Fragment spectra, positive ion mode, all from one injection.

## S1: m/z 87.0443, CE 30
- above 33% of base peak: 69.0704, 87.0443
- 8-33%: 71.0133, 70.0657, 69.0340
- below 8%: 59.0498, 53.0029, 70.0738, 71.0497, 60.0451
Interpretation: Fragments with one fitting formula: 71.0133 C3H3O2+, 69.0340 C4H5O+. The spectrum may be mixed. RT 0.8 min.

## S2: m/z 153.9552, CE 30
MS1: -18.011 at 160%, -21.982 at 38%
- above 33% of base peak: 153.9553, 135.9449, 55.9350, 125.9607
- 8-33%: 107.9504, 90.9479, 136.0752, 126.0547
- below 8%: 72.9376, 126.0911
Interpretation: Probably not a sample metabolite as such: iron adduct ion, FeC2H5NO2Na+. RT 0.8 min.

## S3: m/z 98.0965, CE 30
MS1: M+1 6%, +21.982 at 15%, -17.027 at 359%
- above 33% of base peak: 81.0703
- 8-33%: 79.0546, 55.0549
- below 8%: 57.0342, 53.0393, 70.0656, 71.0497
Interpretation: Fragment formulas: 81.0703 C6H9+, 55.0549 C4H7+. Tentative composition C6H12N+. RT 0.8 min.

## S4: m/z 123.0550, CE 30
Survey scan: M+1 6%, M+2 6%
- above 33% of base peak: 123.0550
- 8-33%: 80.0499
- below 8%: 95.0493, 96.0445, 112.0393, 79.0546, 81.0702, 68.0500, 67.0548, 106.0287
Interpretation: [M+H]+ of C6H6N2O; a weak lead is Nicotinamide, NC(=O)c1cccnc1 or something close to it. Likely class: Pyridines and derivatives. RT 0.9 min.
Ranked candidates for C6H6N2O [M+H]+: Nicotinamide, NC(=O)c1cccnc1 (0.42); something else (0.58)

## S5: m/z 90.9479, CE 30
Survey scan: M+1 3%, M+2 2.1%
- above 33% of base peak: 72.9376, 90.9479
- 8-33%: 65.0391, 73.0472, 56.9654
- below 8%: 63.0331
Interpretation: Neutral losses: H2O to 72.9376. RT 0.9 min.

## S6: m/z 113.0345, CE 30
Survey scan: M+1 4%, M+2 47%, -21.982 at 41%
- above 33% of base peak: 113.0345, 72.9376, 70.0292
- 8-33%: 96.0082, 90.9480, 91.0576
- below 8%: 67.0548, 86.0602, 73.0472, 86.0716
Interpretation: Ion C4H5N2O2+, likely [M+H]+ of C4H4N2O2; structure open. RT 0.9 min.

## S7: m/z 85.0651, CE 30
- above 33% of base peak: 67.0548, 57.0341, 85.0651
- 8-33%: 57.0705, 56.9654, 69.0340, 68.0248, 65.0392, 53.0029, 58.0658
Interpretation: Tentative composition C5H9O+. The spectrum may be mixed. RT 0.9 min.
Ranked candidates for C5H8O [M+H]+: Ethyl vinyl ketone, C=CC(=O)CC (0.17); 2,3-dimethylcyclopropan-1-one, CC1C(=O)C1C (0.09); 4-Penten-2-one, C=CCC(C)=O (0.06); [(1S,3R)-2-bicyclo[1.1.0]butanyl]methanol, OCC1C2CC12 (0.06); 5-methyl-2,3-dihydrofuran, CC1=CCCO1 (0.04); something else (0.58)

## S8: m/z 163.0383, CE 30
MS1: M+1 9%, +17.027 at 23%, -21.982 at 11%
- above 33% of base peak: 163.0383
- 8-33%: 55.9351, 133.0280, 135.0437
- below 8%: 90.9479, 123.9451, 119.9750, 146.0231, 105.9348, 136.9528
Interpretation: The ion is C9H7O3+. RT 0.9 min.

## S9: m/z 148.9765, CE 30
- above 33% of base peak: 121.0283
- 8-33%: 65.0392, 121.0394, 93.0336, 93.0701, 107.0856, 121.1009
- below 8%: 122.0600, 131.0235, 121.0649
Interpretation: No confident match or formula. The spectrum may be mixed. RT 0.9 min.

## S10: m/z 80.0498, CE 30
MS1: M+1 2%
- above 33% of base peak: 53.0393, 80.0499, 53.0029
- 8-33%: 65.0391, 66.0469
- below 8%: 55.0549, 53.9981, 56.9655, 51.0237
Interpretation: Neutral losses: HCN to 53.0393. Fragments with one fitting formula: 65.0391 C5H5+. RT 0.9 min.

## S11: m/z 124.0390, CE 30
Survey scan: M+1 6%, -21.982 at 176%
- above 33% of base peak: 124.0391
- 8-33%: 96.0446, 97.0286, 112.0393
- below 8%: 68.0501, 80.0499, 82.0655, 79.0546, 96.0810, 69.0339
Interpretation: Tentative composition C6H6NO2+. RT 0.9 min.

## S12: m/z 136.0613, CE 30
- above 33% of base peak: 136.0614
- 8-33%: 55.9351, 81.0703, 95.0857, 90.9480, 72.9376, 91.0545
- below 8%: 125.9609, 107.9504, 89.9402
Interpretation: Tentative composition C5H6N5+. The spectrum may be mixed. RT 0.9 min.

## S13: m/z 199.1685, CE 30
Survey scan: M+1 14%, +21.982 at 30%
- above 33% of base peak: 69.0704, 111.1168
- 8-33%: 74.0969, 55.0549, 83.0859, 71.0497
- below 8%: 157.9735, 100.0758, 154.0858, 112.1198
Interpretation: Ion C12H23O2+, likely [M+H]+ of C12H22O2; structure open. RT 1.0 min.

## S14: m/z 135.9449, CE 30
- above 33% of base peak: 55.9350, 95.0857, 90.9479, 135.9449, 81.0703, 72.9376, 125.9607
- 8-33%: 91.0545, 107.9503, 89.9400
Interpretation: Likely inorganic or metal-containing ion. The spectrum may be mixed. RT 1.0 min.

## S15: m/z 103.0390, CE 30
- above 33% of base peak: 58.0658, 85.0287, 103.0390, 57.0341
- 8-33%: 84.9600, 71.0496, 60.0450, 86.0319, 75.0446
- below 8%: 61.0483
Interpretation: Tentative composition C4H7O3+. The spectrum may be mixed. RT 1.0 min.

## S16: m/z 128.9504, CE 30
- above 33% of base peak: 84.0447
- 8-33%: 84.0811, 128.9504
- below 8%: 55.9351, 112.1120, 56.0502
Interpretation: Not annotated. The spectrum may be mixed. RT 1.0 min.

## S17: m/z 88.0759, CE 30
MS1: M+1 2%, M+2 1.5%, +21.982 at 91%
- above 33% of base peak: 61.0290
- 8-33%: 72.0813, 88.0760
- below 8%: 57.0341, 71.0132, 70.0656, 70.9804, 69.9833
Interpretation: Tentative composition C4H10NO+. Some main peaks are unassigned, so the spectrum may be mixed. RT 1.0 min.

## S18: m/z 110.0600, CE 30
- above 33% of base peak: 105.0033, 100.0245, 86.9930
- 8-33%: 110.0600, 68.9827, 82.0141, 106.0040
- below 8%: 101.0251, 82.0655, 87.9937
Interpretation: The ion is C6H8NO+. This scan alone may not settle the call. Some main peaks are unassigned, so the spectrum may be mixed. The spectrum may be mixed. RT 1.0 min.

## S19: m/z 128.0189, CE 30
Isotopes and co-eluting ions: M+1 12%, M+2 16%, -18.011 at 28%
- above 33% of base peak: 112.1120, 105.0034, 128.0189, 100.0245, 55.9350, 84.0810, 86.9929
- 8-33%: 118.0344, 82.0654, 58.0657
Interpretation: Probably not a sample metabolite as such: magnesium adduct ion, MgC3H6NO3+. RT 1.0 min.

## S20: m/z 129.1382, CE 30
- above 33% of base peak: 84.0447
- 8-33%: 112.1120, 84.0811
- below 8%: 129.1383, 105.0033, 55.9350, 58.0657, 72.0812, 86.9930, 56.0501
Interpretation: The ion is C7H17N2+. This scan alone may not settle the call. Some main peaks are unassigned, so the spectrum may be mixed. The spectrum may be mixed. RT 1.0 min.

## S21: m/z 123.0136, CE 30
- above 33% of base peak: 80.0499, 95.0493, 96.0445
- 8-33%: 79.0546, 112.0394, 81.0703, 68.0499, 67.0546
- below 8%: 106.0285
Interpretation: Not annotated. The spectrum may be mixed. RT 1.0 min.

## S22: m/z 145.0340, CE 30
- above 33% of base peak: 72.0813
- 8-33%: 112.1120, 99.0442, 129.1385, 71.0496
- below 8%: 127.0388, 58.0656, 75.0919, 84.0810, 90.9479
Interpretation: Fragments with one fitting formula: 71.0496 C4H7O+. The spectrum may be mixed. RT 1.0 min.

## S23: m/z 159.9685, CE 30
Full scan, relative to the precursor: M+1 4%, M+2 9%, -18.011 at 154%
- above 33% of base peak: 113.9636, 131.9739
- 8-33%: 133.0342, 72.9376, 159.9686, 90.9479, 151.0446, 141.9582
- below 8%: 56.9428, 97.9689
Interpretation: Likely inorganic or metal-containing ion. RT 1.0 min.

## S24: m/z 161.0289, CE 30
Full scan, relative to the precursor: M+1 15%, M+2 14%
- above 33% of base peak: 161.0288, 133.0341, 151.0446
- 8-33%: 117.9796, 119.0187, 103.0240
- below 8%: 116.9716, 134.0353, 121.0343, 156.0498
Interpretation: Probably not a sample metabolite as such: magnesium adduct ion, MgC4H9O5+. RT 1.0 min.

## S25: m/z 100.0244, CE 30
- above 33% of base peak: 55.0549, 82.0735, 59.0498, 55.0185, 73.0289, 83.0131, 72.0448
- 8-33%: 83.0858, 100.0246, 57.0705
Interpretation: Unknown. The spectrum may be mixed. RT 1.0 min.

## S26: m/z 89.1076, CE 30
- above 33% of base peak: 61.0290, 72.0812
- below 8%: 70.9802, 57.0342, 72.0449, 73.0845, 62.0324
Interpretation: Neutral losses: NH3 to 72.0812. Fragments with one fitting formula: 72.0812 C4H10N+. The spectrum may be mixed. RT 1.0 min.

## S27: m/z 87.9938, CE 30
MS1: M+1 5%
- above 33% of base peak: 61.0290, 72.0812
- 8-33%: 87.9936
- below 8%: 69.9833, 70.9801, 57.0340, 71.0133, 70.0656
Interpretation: Not annotated. RT 1.0 min.

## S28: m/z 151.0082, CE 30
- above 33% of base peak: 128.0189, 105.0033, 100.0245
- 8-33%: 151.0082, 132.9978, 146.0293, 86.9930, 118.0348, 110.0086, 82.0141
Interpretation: Probably not a sample metabolite as such: magnesium adduct ion, MgC3H6NO3Na+. The spectrum may be mixed. RT 1.0 min.

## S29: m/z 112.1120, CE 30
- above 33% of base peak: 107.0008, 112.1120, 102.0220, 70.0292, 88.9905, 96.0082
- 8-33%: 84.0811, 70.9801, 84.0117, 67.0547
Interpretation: Tentative composition C7H14N+. The call may need more than this one scan. Some main peaks are unassigned, so the spectrum may be mixed. The spectrum may be mixed. RT 1.0 min.

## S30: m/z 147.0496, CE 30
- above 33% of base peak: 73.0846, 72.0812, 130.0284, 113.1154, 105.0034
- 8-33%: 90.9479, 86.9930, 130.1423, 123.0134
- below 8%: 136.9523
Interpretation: Neutral losses: C3H6 to 105.0034. The spectrum may be mixed. RT 1.1 min.

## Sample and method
Source: Homo sapiens
Sample metadata: strain: RKO; material: colorectal cancer cells; method: positive mode, HSS T3 reversed phase; time: 72 h pyruvate deprivation; treatment: nicotinamide 10 mM for 6 h, then pyruvate deprivation; genotype: wild-type
Study: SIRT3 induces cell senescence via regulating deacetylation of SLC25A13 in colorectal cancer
